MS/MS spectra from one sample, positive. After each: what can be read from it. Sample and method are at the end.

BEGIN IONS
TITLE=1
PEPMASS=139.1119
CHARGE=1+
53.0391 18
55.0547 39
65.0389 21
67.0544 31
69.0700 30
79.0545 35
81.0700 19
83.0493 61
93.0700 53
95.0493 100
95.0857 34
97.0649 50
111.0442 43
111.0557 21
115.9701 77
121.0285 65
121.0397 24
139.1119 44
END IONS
Precursor loses C3H6 to 97.0649, C2H6O to 93.0700, C4H8 to 83.0493. Small ions: 97.0649 C6H9O+, 95.0857 C7H11+, 95.0493 C6H7O+, 93.0700 C7H9+, 83.0493 C5H7O+, 81.0700 C6H9+, 79.0545 C6H7+, 69.0700 C5H9+, 67.0544 C5H7+, 65.0389 C5H5+, 55.0547 C4H7+, 53.0391 C4H5+. RT = 14 s

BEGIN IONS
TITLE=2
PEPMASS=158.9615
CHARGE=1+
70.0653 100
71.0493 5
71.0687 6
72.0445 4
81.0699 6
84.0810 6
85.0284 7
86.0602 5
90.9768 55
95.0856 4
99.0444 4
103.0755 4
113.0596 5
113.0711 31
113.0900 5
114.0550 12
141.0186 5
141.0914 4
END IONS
Likely iron adduct ion: FeC3H5NO3+. A better scan would help confirm this. (p = 0.95). RT = 14 s

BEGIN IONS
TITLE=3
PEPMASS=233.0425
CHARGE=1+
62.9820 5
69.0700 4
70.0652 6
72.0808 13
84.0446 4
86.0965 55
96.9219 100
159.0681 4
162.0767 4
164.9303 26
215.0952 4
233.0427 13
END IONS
Small ions: 72.0808 C4H10N+, 70.0652 C4H8N+. RT = 17 s

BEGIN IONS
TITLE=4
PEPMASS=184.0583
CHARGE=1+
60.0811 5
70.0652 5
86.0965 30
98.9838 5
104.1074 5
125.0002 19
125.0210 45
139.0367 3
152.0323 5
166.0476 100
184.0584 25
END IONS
Best ion formula, uncertain: C6H11NNaO4+. (p = 0.57). RT = 17 s.
Chance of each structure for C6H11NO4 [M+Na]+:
Glutamic acid gamma methyl ester, COC(=O)CCC(N)C(=O)O, p=0.34
something else, p=0.66
Fragment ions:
m/z 184.0584 precursor
m/z 166.0476 C6H9NNaO3+ (loss of H2O)
m/z 152.0323 C5H7NNaO3+ (loss of CH4O)
m/z 125.0210 C4H6NaO3+ (loss of C2H5NO)
m/z 70.0652 C4H8N+
m/z 60.0811 C3H10N+

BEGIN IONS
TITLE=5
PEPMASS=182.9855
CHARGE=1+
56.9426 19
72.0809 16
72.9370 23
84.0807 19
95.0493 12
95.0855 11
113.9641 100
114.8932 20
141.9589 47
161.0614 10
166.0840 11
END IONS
Likely iron adduct ion: FeC5H7N2O2+. A better scan would help confirm this. (p = 0.90). RT = 15 s

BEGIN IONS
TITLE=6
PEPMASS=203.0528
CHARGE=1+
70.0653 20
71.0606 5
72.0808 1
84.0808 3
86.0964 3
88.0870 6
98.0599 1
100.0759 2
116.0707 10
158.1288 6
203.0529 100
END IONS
Small ions: 71.0606 C3H7N2+. RT = 16 s

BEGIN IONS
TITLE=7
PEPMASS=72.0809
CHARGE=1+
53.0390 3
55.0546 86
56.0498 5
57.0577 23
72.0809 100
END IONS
Composition C4H10N+; not identified further. Possibly formed in the source. (p = 1.00). RT = 15 s.
Fragment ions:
m/z 72.0809 precursor
m/z 56.0498 C3H6N+ (loss of CH4)
m/z 55.0546 C4H7+ (loss of NH3)

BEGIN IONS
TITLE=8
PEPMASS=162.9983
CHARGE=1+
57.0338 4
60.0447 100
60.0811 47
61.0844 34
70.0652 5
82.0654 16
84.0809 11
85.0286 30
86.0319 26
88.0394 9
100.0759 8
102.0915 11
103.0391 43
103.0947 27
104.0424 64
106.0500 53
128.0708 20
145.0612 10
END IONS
Reads as inorganic or metal-containing ion. A better scan would help confirm this. (p = 0.76). RT = 15 s

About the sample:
Organism: Mus musculus
MS platform: Q Exactive
Study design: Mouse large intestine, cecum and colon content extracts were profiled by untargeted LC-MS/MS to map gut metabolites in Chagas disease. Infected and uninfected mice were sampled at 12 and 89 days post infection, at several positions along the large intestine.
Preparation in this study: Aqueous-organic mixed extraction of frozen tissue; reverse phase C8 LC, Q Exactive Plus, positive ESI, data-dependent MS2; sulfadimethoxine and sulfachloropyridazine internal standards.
Time: 12 days post infection
Treatment: uninfected control
Health: healthy
Method: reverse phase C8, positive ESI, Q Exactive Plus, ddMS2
Material: cecum tissue
Project: Mice GIMap Large-Intestine Positive
MassIVE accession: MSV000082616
